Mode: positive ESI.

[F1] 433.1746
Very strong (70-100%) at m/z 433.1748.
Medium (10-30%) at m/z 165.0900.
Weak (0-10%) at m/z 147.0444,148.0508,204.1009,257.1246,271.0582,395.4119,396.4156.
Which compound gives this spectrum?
[M+Na]+ of C23H26N2O5; best candidate, uncertain: COc1cc(C=CC(=O)NCCCCNC(=O)C=Cc2ccc(O)cc2)ccc1O. Class: Cinnamic acids and derivatives. This ion alone may not settle the call. (p = 0.69). Observed at 271 s.
Fragment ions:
  147.0444: C9H7O2+
  148.0508: C9H8O2+•
  165.0900: C10H13O2+
  204.1009: C12H14NO2+
  257.1246: C13H18N2NaO2+ (C10H8O3 lost)
  433.1748: C23H26N2NaO5+ (precursor)

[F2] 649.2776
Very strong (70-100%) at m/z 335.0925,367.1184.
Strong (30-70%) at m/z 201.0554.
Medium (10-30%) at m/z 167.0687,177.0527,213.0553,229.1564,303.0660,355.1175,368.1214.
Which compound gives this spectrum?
Likely formula C35H40N2O10 ([M+H]+, ion C35H41N2O10+). (p = 0.85). Observed at 293 s.
Fragment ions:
  167.0687: C9H11O3+
  201.0554: C12H9O3+
  213.0553: C13H9O3+
  303.0660: C19H11O4+
  335.0925: C20H15O5+
  355.1175: C20H19O6+
  367.1184: C21H19O6+
Ranked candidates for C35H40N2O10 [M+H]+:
  COc1cc(C=CC(=O)NCCCCNC(=O)C=Cc2cc(OC)c3c(c2)C(CO)C(c2cc(OC)c(O)c(OC)c2)O3)ccc1O (in silico): 0.10
  something else: 0.90

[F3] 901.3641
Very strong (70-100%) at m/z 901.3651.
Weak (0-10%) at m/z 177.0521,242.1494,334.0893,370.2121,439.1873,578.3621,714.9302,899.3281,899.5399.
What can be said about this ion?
Best ion formula, uncertain: C48H54N4NaO12+. This ion alone may not settle the call. (p = 0.72). Observed at 296 s.
Fragment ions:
  177.0521: C8H10NaO3+
  901.3651: C48H54N4NaO12+ (precursor)

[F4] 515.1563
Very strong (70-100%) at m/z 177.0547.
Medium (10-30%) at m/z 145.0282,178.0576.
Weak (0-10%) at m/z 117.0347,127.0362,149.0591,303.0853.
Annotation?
Likely formula C26H26O11 ([M+H]+, ion C26H27O11+). Class: Cinnamic acids and derivatives. (p = 0.71). Observed at 305 s.
Fragment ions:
  145.0282: C9H5O2+
  177.0547: C10H9O3+
  303.0853: C16H15O6+
Ranked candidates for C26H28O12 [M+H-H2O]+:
  COc1cc(C=CC(=O)OC2C(O)C(O)C(O)C(OC(=O)C=Cc3ccc(O)c(OC)c3)C2O)ccc1O: 0.09
  COc1cc(C=CC(=O)OC2C(O)C(O)C(OC(=O)C=Cc3ccc(O)c(OC)c3)C(O)C2O)ccc1O: 0.06
  something else: 0.85

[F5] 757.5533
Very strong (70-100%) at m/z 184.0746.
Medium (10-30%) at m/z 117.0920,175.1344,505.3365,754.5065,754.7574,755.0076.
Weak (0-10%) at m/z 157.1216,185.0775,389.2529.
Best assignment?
By mass alone: 117.0920 C6H13O2+. Observed at 571 s.

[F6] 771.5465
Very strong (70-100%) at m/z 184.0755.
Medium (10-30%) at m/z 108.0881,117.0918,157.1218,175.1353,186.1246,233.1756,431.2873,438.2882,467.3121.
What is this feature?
By mass alone: 117.0918 C6H13O2+. Observed at 584 s.

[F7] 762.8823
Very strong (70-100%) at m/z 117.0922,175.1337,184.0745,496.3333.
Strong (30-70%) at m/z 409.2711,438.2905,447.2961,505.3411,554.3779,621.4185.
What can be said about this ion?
Unknown. Observed at 598 s.

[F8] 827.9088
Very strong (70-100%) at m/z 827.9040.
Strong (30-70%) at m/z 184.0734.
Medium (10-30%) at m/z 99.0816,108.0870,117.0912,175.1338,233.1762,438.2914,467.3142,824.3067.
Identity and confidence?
No annotation. Observed at 604 s.

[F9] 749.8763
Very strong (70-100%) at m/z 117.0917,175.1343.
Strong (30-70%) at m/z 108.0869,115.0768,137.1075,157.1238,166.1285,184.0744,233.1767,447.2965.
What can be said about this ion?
By mass alone: 137.1075 C8H13N2+, 117.0917 C6H13O2+. Observed at 606 s.

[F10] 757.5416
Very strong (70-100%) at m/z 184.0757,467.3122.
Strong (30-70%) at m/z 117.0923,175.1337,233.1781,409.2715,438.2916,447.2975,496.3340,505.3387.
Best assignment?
Not annotated. Observed at 610 s.

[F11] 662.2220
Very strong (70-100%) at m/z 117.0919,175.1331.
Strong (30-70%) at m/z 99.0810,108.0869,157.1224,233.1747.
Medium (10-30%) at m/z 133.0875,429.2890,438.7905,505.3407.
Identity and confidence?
By mass alone: 117.0919 C6H13O2+, 99.0810 C6H11O+. Observed at 617 s.

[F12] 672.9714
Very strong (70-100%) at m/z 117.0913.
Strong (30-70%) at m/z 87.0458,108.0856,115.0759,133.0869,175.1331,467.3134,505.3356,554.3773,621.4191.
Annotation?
By mass alone: 117.0913 C6H13O2+, 115.0759 C6H11O2+. Observed at 621 s.

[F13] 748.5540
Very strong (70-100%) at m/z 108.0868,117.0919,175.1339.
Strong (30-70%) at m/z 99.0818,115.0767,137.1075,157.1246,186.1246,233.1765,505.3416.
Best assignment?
By mass alone: 137.1075 C8H13N2+, 117.0919 C6H13O2+. Observed at 625 s.

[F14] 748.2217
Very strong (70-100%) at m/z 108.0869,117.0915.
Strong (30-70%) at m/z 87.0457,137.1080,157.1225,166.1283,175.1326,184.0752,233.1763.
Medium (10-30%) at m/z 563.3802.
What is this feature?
By mass alone: 137.1080 C8H13N2+, 117.0915 C6H13O2+. Observed at 627 s.

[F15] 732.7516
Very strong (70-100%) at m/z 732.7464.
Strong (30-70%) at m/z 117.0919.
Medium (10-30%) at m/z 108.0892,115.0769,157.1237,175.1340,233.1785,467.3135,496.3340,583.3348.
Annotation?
By mass alone: 117.0919 C6H13O2+. Observed at 628 s.

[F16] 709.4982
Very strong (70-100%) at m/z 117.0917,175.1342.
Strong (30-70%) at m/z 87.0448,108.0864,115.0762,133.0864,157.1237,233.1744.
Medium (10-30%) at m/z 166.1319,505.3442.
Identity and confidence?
By mass alone: 133.0864 C6H13O3+, 117.0917 C6H13O2+, 115.0762 C6H11O2+, 87.0448 C4H7O2+. Often a marker: 133.0864 (polyethylene glycol unit); isomers are possible. Observed at 629 s.

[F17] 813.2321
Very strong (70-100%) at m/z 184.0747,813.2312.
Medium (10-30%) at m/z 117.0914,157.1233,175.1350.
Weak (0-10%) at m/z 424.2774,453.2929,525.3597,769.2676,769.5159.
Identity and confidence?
By mass alone: 117.0914 C6H13O2+. Observed at 630 s.

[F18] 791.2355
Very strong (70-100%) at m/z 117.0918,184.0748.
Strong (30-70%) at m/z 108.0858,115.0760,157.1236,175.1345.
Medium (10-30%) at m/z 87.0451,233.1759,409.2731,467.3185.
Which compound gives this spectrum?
By mass alone: 117.0918 C6H13O2+, 115.0760 C6H11O2+, 87.0451 C4H7O2+. Observed at 631 s.

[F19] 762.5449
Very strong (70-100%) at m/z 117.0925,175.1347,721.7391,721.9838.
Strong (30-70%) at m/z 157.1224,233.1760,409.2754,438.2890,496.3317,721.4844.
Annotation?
No annotation. Observed at 631 s.

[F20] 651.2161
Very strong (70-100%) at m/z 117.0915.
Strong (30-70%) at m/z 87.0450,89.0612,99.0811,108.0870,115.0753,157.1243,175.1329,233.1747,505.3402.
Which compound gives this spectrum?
By mass alone: 117.0915 C6H13O2+, 99.0811 C6H11O+, 87.0450 C4H7O2+. Observed at 632 s.

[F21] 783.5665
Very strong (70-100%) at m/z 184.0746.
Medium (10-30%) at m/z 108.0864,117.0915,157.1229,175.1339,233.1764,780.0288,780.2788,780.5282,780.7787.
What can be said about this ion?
By mass alone: 157.1229 C9H17O2+, 117.0915 C6H13O2+. Observed at 632 s.

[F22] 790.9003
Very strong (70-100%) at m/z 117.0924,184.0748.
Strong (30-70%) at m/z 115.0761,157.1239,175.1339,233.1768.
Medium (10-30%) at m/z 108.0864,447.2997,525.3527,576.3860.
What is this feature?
By mass alone: 115.0761 C6H11O2+. Observed at 633 s.

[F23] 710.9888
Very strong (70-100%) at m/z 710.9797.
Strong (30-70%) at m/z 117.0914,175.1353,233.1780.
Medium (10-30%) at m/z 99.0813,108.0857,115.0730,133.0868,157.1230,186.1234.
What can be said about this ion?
By mass alone: 157.1230 C9H17O2+, 117.0914 C6H13O2+, 99.0813 C6H11O+. Observed at 635 s.

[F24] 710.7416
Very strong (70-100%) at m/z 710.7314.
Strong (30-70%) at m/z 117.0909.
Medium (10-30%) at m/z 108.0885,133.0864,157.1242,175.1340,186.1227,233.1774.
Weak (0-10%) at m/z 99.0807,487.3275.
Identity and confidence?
By mass alone: 133.0864 C6H13O3+. Often a marker: 133.0864 (polyethylene glycol unit); isomers are possible. Ranked ion formulas (unconfirmed): C46H96NO3+, score 0.35. Observed at 636 s.

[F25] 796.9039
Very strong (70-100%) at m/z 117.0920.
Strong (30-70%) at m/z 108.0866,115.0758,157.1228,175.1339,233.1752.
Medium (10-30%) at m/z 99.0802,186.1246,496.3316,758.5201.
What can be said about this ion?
By mass alone: 157.1228 C9H17O2+, 115.0758 C6H11O2+. Observed at 637 s.

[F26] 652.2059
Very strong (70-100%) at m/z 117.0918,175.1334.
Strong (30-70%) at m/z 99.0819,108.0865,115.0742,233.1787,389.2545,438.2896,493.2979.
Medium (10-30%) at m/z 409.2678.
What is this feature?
By mass alone: 117.0918 C6H13O2+. Observed at 640 s.

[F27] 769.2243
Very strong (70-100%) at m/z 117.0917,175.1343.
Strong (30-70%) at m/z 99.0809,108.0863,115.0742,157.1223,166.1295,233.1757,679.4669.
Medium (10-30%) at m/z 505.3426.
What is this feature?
By mass alone: 117.0917 C6H13O2+, 99.0809 C6H11O+. Observed at 641 s.

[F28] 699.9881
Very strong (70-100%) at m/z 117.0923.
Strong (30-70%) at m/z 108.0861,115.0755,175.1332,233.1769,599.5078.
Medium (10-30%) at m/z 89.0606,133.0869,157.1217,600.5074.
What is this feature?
By mass alone: 89.0606 C4H9O2+. Often a marker: 89.0606 (polyethylene glycol unit); isomers are possible. Observed at 641 s.

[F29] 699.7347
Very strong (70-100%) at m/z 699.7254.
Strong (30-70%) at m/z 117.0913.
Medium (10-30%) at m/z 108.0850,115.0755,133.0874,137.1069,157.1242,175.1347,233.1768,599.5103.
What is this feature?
By mass alone: 137.1069 C8H13N2+, 117.0913 C6H13O2+. Observed at 642 s.

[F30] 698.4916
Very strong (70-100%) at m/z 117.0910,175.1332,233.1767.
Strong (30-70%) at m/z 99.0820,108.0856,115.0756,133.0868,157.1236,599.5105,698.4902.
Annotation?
Unassigned. Observed at 646 s.

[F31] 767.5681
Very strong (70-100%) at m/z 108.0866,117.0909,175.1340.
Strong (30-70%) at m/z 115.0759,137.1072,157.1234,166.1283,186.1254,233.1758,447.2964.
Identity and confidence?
By mass alone: 137.1072 C8H13N2+, 115.0759 C6H11O2+. Observed at 648 s.

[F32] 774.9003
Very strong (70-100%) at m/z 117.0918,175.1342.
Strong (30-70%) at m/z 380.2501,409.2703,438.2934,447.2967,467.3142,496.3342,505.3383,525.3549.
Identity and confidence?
By mass alone: 117.0918 C6H13O2+. Observed at 649 s.

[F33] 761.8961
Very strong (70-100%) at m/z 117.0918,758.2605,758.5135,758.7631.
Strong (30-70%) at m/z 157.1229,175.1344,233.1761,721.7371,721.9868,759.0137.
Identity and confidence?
By mass alone: 157.1229 C9H17O2+, 117.0918 C6H13O2+. Observed at 651 s.

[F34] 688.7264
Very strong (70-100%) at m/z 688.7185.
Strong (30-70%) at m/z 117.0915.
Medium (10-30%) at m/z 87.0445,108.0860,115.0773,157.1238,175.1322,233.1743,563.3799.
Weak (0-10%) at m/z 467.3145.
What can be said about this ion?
By mass alone: 117.0915 C6H13O2+, 87.0445 C4H7O2+. Observed at 653 s.

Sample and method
Source given for the study: food metagenome
Acquired on: maXis
Extract: ethanol-water
Material: food
Method: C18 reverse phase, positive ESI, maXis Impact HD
Title: GFOP - Food - Plate1-26;28
